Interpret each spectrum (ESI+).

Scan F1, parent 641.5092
623.496:100[C36H67N2O6+ loss of H2O] 294.240:77 312.256:77[C18H34NO3+] 237.220:72[C16H29O+] 536.465:56[C33H62NO4+] 399.282:55 330.264:54[C18H36NO4+] 106.051:42[C3H8NO3+] 308.262:38[C19H34NO2+] 266.251:36 294.267:36 381.270:36 361.238:34 406.247:34
Annotation: Likely formula C36H68N2O7 ([M+H]+, ion C36H69N2O7+). Confidence 0.71. Eluted at 774 s.
Candidates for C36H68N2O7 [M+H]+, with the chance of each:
- CC(C)CCCCCCCCCCCC(=O)OC(CCCCCCCCCCC(C)C)CC(=O)NCC(=O)NC(CO)C(=O)O: 37%
- Topostin D (D640), CCCCCCCCCCCCCC(CC(=O)NCC(=O)NC(CO)C(=O)O)OC(=O)CCCCCCCCCCCC(C)C: 18%
- NAGlySer 15:0/16:0, CCCCCCCCCCCCCCC(=O)OC(CCCCCCCC)CCCCCCC(=O)NCC(=O)NC(CO)C(=O)O: 10%
- none of these: 35%

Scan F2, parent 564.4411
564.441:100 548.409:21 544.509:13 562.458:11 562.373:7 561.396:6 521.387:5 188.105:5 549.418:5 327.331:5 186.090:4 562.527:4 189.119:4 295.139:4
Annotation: No formula scored well. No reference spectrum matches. Eluted at 780 s.

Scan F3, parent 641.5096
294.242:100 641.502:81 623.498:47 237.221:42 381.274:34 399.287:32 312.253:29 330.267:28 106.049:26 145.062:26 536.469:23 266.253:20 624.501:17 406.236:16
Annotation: Precursor loses H2O to 623.498. Ranked ion formulas (unconfirmed): C36H69N2O7+, score 0.63. The first would be C36H68N2O7 as [M+H]+. If C36H69N2O7+: assigned ions: 623.498 C36H67N2O6+, 536.469 C33H62NO4+, 399.287 C21H39N2O5+, 381.274 C21H37N2O4+, 312.253 C18H34NO3+, 294.242 C18H32NO2+, 237.221 C16H29O+, 145.062 C5H9N2O3+, 106.049 C3H8NO3+. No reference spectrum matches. Eluted at 771 s.

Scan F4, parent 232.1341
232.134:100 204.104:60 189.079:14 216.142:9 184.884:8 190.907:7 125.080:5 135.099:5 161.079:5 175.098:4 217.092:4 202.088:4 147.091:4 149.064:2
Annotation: The ion is C14H18NO2+. A better scan would help confirm this. Eluted at 775 s.

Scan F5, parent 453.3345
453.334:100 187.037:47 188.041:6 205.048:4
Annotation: Ion formula probably C30H45O3+. A better scan would help confirm this. Eluted at 773 s.

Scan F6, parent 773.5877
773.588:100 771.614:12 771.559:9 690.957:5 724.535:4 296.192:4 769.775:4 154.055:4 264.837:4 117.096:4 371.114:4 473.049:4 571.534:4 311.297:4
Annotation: No formula scored well. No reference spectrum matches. Eluted at 777 s.

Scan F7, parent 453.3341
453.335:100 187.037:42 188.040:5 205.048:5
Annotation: Ion formula probably C30H45O3+. A better scan would help confirm this. Eluted at 774 s.

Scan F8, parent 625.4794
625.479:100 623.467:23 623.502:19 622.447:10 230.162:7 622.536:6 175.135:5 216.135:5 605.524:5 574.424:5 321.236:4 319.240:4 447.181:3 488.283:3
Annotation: The ion is C38H66NaO5+. Another ion of the same compound would help confirm this. Eluted at 775 s.

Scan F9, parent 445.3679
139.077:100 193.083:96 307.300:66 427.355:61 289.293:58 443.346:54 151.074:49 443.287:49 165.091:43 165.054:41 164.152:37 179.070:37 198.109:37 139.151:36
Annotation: Ranked ion formulas (unconfirmed): C24H49N2O5+, score 0.14. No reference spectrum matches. Eluted at 775 s.

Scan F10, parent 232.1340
232.135:100[C14H18NO2+ (precursor)] 204.101:61[C12H14NO2+ loss of C2H4] 189.077:25 217.115:16 176.111:14 205.111:11 149.073:9 191.107:9[C12H15O2+ loss of C2H3N] 206.104:7 124.088:7 148.091:7 158.100:7 121.094:7 163.061:5
Annotation: Likely formula C14H17NO2 ([M+H]+, ion C14H18NO2+). Confidence 0.81. Eluted at 773 s.

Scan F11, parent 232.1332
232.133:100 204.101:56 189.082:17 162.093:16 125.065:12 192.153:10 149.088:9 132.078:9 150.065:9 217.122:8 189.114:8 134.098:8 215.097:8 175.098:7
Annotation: Likely formula C14H17NO2 ([M+H]+, ion C14H18NO2+). Eluted at 780 s.

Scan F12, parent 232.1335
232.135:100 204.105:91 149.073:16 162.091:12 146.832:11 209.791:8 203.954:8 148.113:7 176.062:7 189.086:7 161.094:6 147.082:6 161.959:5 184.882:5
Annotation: Ion formula probably C14H18NO2+. Eluted at 772 s.

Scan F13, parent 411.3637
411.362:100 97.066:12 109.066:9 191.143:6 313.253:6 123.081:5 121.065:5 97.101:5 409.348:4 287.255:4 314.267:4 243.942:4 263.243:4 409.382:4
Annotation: Ion formula probably C29H47O+. A better scan would help confirm this. Eluted at 781 s.

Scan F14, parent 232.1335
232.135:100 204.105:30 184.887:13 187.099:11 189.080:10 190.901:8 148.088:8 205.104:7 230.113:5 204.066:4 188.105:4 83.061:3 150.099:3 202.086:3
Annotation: Ion formula probably C14H18NO2+. Eluted at 776 s.

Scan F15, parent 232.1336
232.132:100[C14H18NO2+ (precursor)] 204.101:37[C12H14NO2+ loss of C2H4] 205.106:11 217.135:8 148.087:7 175.102:7 137.177:6 134.095:4 136.090:4 190.901:4 185.894:4 135.118:4[C10H15+ loss of C4H3NO2] 190.095:3
Annotation: Likely formula C14H17NO2 ([M+H]+, ion C14H18NO2+). Confidence 0.81. Eluted at 777 s.

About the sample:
Species: Mus musculus
Instrument: maXis
Preparation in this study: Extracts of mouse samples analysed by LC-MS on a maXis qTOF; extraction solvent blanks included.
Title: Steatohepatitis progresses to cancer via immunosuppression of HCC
Tags: HCC, NAFLD, NASH
